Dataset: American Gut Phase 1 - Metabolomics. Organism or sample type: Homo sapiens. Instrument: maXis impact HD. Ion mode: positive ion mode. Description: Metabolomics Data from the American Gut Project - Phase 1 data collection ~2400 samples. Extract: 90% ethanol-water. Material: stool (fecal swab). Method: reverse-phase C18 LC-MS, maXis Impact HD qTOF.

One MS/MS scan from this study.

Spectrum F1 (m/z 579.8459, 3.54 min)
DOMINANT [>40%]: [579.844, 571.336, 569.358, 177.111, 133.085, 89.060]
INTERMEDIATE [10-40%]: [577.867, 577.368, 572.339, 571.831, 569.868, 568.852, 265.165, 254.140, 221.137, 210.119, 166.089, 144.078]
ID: Low-mass fragments fit 89.060 C4H9O2+.
